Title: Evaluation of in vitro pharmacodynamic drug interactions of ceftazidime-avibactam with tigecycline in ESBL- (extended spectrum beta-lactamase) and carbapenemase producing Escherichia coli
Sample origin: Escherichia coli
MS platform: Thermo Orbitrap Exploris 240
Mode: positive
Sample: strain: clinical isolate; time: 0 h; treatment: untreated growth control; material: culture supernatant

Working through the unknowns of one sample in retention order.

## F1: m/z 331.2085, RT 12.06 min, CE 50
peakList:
  60.0555: 13
  70.0650: 100  # C4H8N+
  71.0491: 8  # C4H7O+
  72.0806: 17  # C4H10N+
  84.0806: 28  # C5H10N+
  112.0867: 19  # C5H10N3+
  115.0870: 4
  129.1022: 15  # C6H13N2O+
  140.0818: 4
  157.1082: 5  # C6H13N4O+
  169.1340: 8  # C9H17N2O+
  211.1548: 22  # C10H19N4O+
  228.1824: 3
  314.1830: 10  # C13H24N5O4+
  331.2075: 19  # C13H27N6O4+ precursor
-> [M+H]+ of C13H26N6O4; a weak lead is Arg-Val-Gly, CC(C)C(NC(=O)C(N)CCCN=C(N)N)C(=O)NCC(=O)O or something close to it.
Structure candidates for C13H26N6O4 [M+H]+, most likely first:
  Arg-Val-Gly, CC(C)C(NC(=O)C(N)CCCN=C(N)N)C(=O)NCC(=O)O 0.40
  not listed 0.60

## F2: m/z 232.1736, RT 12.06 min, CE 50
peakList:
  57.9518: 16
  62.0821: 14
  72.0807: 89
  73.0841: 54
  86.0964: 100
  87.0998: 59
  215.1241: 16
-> [M+H]+ of C11H22N2O3; a weak lead is ValylIsoleucine, CCC(C)C(NC(=O)C(N)C(C)C)C(=O)O or something close to it. The selected precursor is its M+1 isotope peak.

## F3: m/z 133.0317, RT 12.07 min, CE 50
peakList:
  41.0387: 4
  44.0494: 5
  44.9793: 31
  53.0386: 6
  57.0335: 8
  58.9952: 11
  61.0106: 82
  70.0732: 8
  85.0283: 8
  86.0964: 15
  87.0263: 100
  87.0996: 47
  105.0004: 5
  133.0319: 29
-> Mass differences fit CH2O2 to 87.0263. Small ions: 85.0283 C4H5O2+, 57.0335 C3H5O+, 53.0386 C4H5+. The spectrum may be mixed.

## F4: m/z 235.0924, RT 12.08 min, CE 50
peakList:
  56.0495: 27  # C3H6N+
  70.0285: 22  # C3H4NO+
  70.0651: 43  # C4H8N+
  74.0237: 18  # C2H4NO2+
  74.0600: 61  # C3H8NO+
  82.0527: 16
  83.0606: 9  # C4H7N2+
  84.0444: 6  # C4H6NO+
  88.0394: 18  # C3H6NO2+
  98.0604: 10  # C5H8NO+
  102.0549: 22  # C4H8NO2+
  110.0712: 100
  120.0658: 22  # C4H10NO3+
  130.0505: 6  # C5H8NO3+
  136.0389: 6  # C7H6NO2+
  144.0659: 11  # C6H10NO3+
  162.1031: 13
  166.0601: 9
  171.0760: 7  # C7H11N2O3+
  207.1240: 6
  217.1078: 8
-> C8H15N2O6+; most likely C8H14N2O6 as [M+H]+. No structure assigned.
Structure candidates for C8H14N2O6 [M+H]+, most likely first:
  beta-aspartyl-threonine, CC(O)C(NC(=O)CC(N)C(=O)O)C(=O)O 0.35
  aspartylthreonine, CC(O)C(NC(=O)C(N)CC(=O)O)C(=O)O 0.06
  not listed 0.59

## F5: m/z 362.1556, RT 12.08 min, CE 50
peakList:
  55.0541: 16  # C4H7+
  70.0286: 19  # C3H4NO+
  72.0807: 100  # C4H10N+
  74.0237: 7  # C2H4NO2+
  84.0442: 28  # C4H6NO+
  84.0805: 10  # C5H10N+
  88.0393: 5  # C3H6NO2+
  102.0548: 15  # C4H8NO2+
  129.1021: 8  # C6H13N2O+
  130.0498: 21  # C5H8NO3+
  148.0605: 14  # C5H10NO4+
  217.0813: 12  # C8H13N2O5+
  245.0777: 4
  263.0876: 30  # C9H15N2O7+
-> [M+H]+ of C14H23N3O8; a weak lead is Val-Asp-Glu, CC(C)C(N)C(=O)NC(CC(=O)O)C(=O)NC(CCC(=O)O)C(=O)O or something close to it.
Structure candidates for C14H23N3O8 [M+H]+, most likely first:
  Val-Asp-Glu, CC(C)C(N)C(=O)NC(CC(=O)O)C(=O)NC(CCC(=O)O)C(=O)O 0.26
  CC(C)C(N)C(=O)NC(CC(=O)NC(CCC(=O)O)C(=O)O)C(=O)O (in silico) 0.04
  not listed 0.70

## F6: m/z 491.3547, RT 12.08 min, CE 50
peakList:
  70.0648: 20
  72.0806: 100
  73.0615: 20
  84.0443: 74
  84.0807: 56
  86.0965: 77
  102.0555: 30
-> Small ions: 86.0965 C5H12N+, 84.0807 C5H10N+, 84.0443 C4H6NO+, 72.0806 C4H10N+, 70.0648 C4H8N+.

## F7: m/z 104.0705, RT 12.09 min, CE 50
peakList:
  56.0494: 100  # C3H6N+
  57.0335: 4
  58.0650: 11  # C3H8N+
  61.0106: 47
  69.0335: 5  # C4H5O+
  86.0597: 4
  87.0439: 9  # C4H7O2+
  104.0705: 12  # C4H10NO2+ precursor
-> C4H10NO2+; most likely C4H9NO2 as [M+H]+. No structure assigned.
Structure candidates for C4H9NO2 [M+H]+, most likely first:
  (3-aminooxetan-3-yl)methanol, NC1(CO)COC1 0.11
  not listed 0.89

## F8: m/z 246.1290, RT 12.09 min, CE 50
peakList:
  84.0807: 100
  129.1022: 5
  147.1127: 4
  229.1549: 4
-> Small ions: 129.1022 C6H13N2O+, 84.0807 C5H10N+. The spectrum may be mixed.

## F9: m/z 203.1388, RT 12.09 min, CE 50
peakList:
  52.0451: 16
  86.0963: 100  # C5H12N+
  86.1022: 17
  132.1019: 27  # C6H14NO2+
  145.1027: 15
-> C9H19N2O3+; most likely C9H18N2O3 as [M+H]+. No structure assigned.
Structure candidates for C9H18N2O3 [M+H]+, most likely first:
  Ala-Ile, CCC(C)C(NC(=O)C(C)N)C(=O)O 0.30
  Ala-Leu, CC(C)CC(NC(=O)C(C)N)C(=O)O 0.14
  Leu-ala, CC(C)CC(N)C(=O)NC(C)C(=O)O 0.04
  not listed 0.52

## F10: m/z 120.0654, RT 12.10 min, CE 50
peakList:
  42.0337: 3
  56.0494: 64  # C3H6N+
  57.0334: 6  # C3H5O+
  74.0600: 69  # C3H8NO+
  77.0385: 6
  84.0443: 5  # C4H6NO+
  91.0543: 12
  93.0698: 22
  102.0548: 15  # C4H8NO2+
  103.0541: 100
-> The ion is C4H10NO3+.

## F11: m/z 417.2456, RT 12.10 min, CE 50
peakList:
  60.0555: 11
  70.0650: 100  # C4H8N+
  71.0492: 5  # C4H7O+
  84.0447: 5  # C4H6NO+
  84.0809: 6  # C5H10N+
  86.0960: 11  # C5H12N+
  112.0868: 20  # C5H10N3+
  115.0861: 3
  129.1019: 3
  140.0817: 5  # C6H10N3O+
  199.1073: 3
  241.1295: 13  # C10H17N4O3+
  287.1357: 9
  304.1614: 16  # C11H22N5O5+
  400.2173: 7
  417.2445: 16  # C17H33N6O6+ precursor
-> [M+H]+ of C17H32N6O6; a weak lead is Arg-Glu-Ile, CCC(C)C(NC(=O)C(CCC(=O)O)NC(=O)C(N)CCCN=C(N)N)C(=O)O or something close to it. Class: Polypeptides.
Structure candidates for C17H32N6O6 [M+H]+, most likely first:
  Arg-Glu-Ile, CCC(C)C(NC(=O)C(CCC(=O)O)NC(=O)C(N)CCCN=C(N)N)C(=O)O 0.18
  Arg-Glu-Leu, CC(C)CC(NC(=O)C(CCC(=O)O)NC(=O)C(N)CCCN=C(N)N)C(=O)O 0.11
  not listed 0.71

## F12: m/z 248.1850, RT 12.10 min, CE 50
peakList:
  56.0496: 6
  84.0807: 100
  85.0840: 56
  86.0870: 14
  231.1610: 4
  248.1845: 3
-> Small ions: 84.0807 C5H10N+, 56.0496 C3H6N+. The spectrum may be mixed.

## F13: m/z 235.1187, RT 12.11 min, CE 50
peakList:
  56.0495: 47  # C3H6N+
  61.8877: 5
  70.0286: 35  # C3H4NO+
  70.0650: 49  # C4H8N+
  74.0235: 38  # C2H4NO2+
  74.0600: 89  # C3H8NO+
  82.0525: 20
  84.0444: 14  # C4H6NO+
  88.0392: 27  # C3H6NO2+
  98.0601: 9  # C5H8NO+
  102.0546: 25  # C4H8NO2+
  110.0712: 100  # C5H8N3+
  120.0656: 50
  130.0504: 14
  136.0396: 9  # C7H6NO2+
  144.0653: 25
  162.1029: 8  # C9H12N3+
  171.0774: 6
  200.0546: 6
  217.1076: 10  # C11H13N4O+
  235.1191: 73  # C11H15N4O2+ precursor
-> Tentatively Cyclo(his-pro), O=C1C(Cc2cnc[nH]2)N=C(O)C2CCCN12 (C11H14N4O2, [M+H]+). The spectrum may be mixed.
Structure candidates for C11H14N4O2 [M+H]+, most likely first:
  Cyclo(his-pro), O=C1C(Cc2cnc[nH]2)N=C(O)C2CCCN12 0.70
  CC1CC2NC(=O)C(Cc3cnc[nH]3)N2C1=O (in silico) 0.04
  not listed 0.26

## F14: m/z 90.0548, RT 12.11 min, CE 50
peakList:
  44.0494: 100  # C2H6N+
  90.0548: 5  # C3H8NO2+ precursor
-> Tentatively Alanine, CC(N)C(=O)O (C3H7NO2, [M+H]+).
Structure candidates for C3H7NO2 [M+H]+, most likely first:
  Alanine, CC(N)C(=O)O 0.51
  Sarcosine, CNCC(=O)O 0.13
  not listed 0.36

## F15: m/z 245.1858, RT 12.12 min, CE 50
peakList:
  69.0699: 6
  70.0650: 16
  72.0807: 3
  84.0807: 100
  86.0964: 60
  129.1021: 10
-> Small ions: 129.1021 C6H13N2O+, 86.0964 C5H12N+, 84.0807 C5H10N+, 70.0650 C4H8N+, 69.0699 C5H9+. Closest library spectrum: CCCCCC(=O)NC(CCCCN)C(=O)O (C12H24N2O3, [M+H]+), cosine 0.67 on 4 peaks; too weak to name it.

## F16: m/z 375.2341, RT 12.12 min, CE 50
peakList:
  55.0542: 4  # C4H7+
  56.0494: 5  # C3H6N+
  60.0556: 5
  70.0650: 25  # C4H8N+
  72.0807: 61  # C4H10N+
  84.0443: 25  # C4H6NO+
  84.0807: 100  # C5H10N+
  86.0965: 7  # C5H12N+
  102.0550: 11  # C4H8NO2+
  112.0869: 5  # C5H10N3+
  129.1021: 33  # C6H13N2O+
  130.0861: 31  # C6H12NO2+
  138.0915: 6  # C8H12NO+
  147.1128: 26  # C6H15N2O2+
  156.1020: 7  # C8H14NO2+
  175.1196: 3
  183.1125: 18  # C9H15N2O2+
  201.1230: 20  # C9H17N2O3+
  211.1554: 4
  246.1814: 4
  262.1416: 3
  357.2146: 10
  375.2336: 8  # C15H31N6O5+ precursor
-> C15H31N6O5+; most likely C15H30N6O5 as [M+H]+. No structure assigned. This scan alone may not settle the call. The spectrum may be mixed.
